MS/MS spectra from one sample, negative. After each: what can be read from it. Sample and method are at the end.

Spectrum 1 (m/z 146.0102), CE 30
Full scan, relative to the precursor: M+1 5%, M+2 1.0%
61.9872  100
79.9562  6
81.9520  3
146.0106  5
Reads as inorganic or metal-containing ion. A better scan would help confirm this. Retention time: 808 s.

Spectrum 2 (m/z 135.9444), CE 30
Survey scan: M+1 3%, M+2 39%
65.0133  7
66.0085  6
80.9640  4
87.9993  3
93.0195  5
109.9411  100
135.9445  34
Reads as inorganic or metal-containing ion. A better scan would help confirm this. Retention time: 810 s.

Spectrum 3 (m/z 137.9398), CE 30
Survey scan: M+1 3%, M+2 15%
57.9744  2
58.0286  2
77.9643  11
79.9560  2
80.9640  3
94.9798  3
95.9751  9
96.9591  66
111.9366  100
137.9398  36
Reads as inorganic or metal-containing ion. Retention time: 810 s.

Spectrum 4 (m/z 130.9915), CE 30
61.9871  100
Reads as inorganic or metal-containing ion. Retention time: 810 s.

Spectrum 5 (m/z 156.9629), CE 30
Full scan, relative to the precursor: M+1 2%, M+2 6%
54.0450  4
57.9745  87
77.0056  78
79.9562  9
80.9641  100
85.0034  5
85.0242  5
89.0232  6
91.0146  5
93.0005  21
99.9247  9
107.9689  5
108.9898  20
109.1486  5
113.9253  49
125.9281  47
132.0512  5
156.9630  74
Reads as inorganic or metal-containing ion. Retention time: 811 s.

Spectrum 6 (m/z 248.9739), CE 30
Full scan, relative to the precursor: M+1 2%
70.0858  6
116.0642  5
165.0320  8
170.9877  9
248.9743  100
Reads as inorganic or metal-containing ion. A better scan would help confirm this. Retention time: 808 s.

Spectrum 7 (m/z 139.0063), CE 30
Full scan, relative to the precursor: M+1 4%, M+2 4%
79.9563  3
94.9796  7 "CH3O3S- (loss of C2H4O)"
96.9592  100 "HO4S- (loss of C3H6)"
97.9303  11
113.9341  3
139.0065  30 "precursor"
Likely formula C3H8O4S ([M-H]-, ion C3H7O4S-). Retention time: 810 s.
Ranked candidates for C3H8O4S [M-H]-: propan-2-yl hydrogen sulfate, CC(C)OS(=O)(=O)O (0.24); propyl hydrogen sulfate, CCCOS(=O)(=O)O (0.21); 2-hydroxypropane-1-sulfonic acid, CC(O)CS(=O)(=O)O (0.05); none of these (0.50)

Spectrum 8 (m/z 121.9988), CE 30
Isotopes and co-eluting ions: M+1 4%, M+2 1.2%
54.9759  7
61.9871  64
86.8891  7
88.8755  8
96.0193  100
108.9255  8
Reads as inorganic or metal-containing ion. Retention time: 808 s.

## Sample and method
Species: Homo sapiens
MS platform: Thermo Q Exactive Orbitrap
Time: 24 h
Method: negative mode, reversed phase
Treatment: normoxia (control)
Material: cultured cells
Strain: T24 bladder cancer cell line
This injection: sample source: T24 cells
Title: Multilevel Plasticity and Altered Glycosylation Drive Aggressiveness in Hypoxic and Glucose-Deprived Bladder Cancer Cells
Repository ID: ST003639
